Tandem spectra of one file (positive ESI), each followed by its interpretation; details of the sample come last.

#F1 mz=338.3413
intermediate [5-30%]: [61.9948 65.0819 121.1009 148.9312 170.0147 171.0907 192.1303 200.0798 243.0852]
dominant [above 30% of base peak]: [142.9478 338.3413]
Not annotated.

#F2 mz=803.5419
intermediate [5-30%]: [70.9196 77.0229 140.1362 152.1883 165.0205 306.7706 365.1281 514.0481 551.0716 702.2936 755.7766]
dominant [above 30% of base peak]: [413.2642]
Tentative composition C48H76NaO8+. Likely class: Steroids and steroid derivatives.
Assigned peaks: 413.2642 = C24H38NaO4+ | 77.0229 = C2H5O3+

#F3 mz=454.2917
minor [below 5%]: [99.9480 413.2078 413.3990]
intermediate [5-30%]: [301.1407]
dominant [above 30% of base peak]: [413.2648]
Tentative formulas, best first: C21H45NO7P+ (77% of fragment height).

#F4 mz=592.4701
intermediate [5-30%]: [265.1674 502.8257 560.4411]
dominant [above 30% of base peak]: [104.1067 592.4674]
Probably LPC O-24:1, C32H66NO6P, as [M+H]+.
Assigned peaks: 592.4674 = C32H67NO6P+ precursor | 560.4411 = C31H63NO5P+ (CH4O lost) | 104.1067 = C5H14NO+

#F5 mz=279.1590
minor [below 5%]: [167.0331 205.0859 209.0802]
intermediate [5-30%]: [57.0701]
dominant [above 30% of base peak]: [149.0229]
Tentatively Dibutyl phthalate, CCCCOC(=O)c1ccccc1C(=O)OCCCC or a related isomer (C16H22O4, [M+H]+). Likely class: Benzene and substituted derivatives.
Assigned peaks: 149.0229 = C8H5O3+ | 57.0701 = C4H9+
Structure candidates for C16H22O4 [M+H]+, most likely first: Dibutyl phthalate, CCCCOC(=O)c1ccccc1C(=O)OCCCC 0.52 | Diisobutyl phthalate, CC(C)COC(=O)c1ccccc1C(=O)OCC(C)C 0.12 | something else 0.36

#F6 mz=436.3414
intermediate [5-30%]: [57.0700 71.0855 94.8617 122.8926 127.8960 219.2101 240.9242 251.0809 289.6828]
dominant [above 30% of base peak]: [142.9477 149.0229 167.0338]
Tentatively Diisononyl phthalate, CC(C)CCCCCCOC(=O)c1ccccc1C(=O)OCCCCCCC(C)C or a related isomer (C26H42O4, [M+NH4]+). Likely class: Benzene and substituted derivatives.
Assigned peaks: 219.2101 = C16H27+ | 167.0338 = C8H7O4+ | 149.0229 = C8H5O3+ | 71.0855 = C5H11+ | 57.0700 = C4H9+
Structure candidates for C26H42O4 [M+NH4]+, most likely first: Diisononyl phthalate, CC(C)CCCCCCOC(=O)c1ccccc1C(=O)OCCCCCCC(C)C 0.18 | bis(3,5,5-trimethylhexyl) benzene-1,3-dicarboxylate, CC(CCOC(=O)c1cccc(C(=O)OCCC(C)CC(C)(C)C)c1)CC(C)(C)C 0.06 | bis(2-ethylheptyl) benzene-1,4-dicarboxylate, CCCCCC(CC)COC(=O)c1ccc(C(=O)OCC(CC)CCCCC)cc1 0.04 | bis(7-methyloctyl) benzene-1,3-dicarboxylate, CC(C)CCCCCCOC(=O)c1cccc(C(=O)OCCCCCCC(C)C)c1 0.04 | Di(2,6-dimethyl-4-heptyl) phthalate, CC(C)CC(CC(C)C)OC(=O)c1ccccc1C(=O)OC(CC(C)C)CC(C)C 0.03 | something else 0.65

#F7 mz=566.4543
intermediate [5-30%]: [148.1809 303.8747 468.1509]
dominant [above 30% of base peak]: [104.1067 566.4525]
Probably LPC O-22:0, C30H64NO6P, as [M+H]+.
Assigned peaks: 566.4525 = C30H65NO6P+ precursor | 104.1067 = C5H14NO+

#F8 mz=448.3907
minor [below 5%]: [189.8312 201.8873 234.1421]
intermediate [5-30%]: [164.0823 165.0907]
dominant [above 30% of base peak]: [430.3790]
Precursor loses H2O to 430.3790. Tentative formulas, best first: C27H50N3O2+ (75% of fragment height). If right, neutral C27H49N3O2, [M+H]+. Assuming C27H50N3O2+: fragment formulas: 430.3790 C27H48N3O+, 165.0907 C10H13O2+.

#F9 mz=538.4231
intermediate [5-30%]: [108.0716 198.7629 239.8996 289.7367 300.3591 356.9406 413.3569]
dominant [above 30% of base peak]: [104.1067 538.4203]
Tentatively the lipid LPC O-20:0 (C28H60NO6P, [M+H]+).
Assigned peaks: 538.4203 = C28H61NO6P+ precursor | 104.1067 = C5H14NO+

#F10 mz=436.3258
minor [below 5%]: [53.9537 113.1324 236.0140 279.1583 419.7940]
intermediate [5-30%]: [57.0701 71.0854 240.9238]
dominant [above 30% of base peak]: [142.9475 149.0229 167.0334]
Unassigned.

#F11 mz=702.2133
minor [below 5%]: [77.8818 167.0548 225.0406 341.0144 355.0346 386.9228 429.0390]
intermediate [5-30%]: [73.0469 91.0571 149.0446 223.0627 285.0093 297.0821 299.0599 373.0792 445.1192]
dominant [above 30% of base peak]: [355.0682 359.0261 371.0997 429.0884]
Likely siloxane background ion.

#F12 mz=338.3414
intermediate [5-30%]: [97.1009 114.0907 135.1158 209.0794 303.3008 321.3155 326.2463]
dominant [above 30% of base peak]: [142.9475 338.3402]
Tentative composition C22H44NO+. Much of the strong signal is not assigned to this ion.

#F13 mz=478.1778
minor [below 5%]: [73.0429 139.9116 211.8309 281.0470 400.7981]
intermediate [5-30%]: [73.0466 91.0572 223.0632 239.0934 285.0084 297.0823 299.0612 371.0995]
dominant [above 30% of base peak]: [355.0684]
Likely siloxane background ion.

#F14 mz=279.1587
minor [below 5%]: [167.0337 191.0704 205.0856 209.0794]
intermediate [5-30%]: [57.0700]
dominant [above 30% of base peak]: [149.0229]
Tentatively Dibutyl phthalate, CCCCOC(=O)c1ccccc1C(=O)OCCCC or a related isomer (C16H22O4, [M+H]+). Likely class: Benzene and substituted derivatives.
Assigned peaks: 149.0229 = C8H5O3+ | 57.0700 = C4H9+
Structure candidates for C16H22O4 [M+H]+, most likely first: Dibutyl phthalate, CCCCOC(=O)c1ccccc1C(=O)OCCCC 0.55 | Diisobutyl phthalate, CC(C)COC(=O)c1ccccc1C(=O)OCC(C)C 0.11 | something else 0.34

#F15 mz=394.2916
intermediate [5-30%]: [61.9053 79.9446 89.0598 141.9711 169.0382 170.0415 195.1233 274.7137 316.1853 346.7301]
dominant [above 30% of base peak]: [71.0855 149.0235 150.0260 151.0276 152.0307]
Not annotated.

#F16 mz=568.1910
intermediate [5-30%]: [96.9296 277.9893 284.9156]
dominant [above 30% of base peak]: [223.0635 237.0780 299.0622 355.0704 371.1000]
Likely siloxane background ion.

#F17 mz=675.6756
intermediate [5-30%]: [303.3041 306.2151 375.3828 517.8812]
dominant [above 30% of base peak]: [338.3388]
Tentative composition C44H87N2O2+.

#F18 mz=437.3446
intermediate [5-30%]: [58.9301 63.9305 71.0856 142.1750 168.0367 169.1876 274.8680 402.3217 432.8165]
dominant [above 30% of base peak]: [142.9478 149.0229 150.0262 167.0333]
Tentatively Diisononyl phthalate, CC(C)CCCCCCOC(=O)c1ccccc1C(=O)OCCCCCCC(C)C or a related isomer (C26H42O4, [M+NH4]+). What was isolated is the M+1 isotope of that ion.

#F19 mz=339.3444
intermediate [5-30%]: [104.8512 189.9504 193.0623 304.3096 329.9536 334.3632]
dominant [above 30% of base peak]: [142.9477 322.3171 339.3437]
Tentative composition C22H44NO+. What was isolated is the M+1 isotope of that ion.

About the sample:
Species: Homo sapiens
MS platform: Thermo Q Exactive Orbitrap
Genotype: empty vector control
Strain: CWR22res
Material: prostate cancer cells
Extract: butanol-methanol 1:1
This injection: chromatography: Reversed phase; Acquity CSH C18 (100 x 2.1mm, 1.7um); condition: CWR22res_EV
Title: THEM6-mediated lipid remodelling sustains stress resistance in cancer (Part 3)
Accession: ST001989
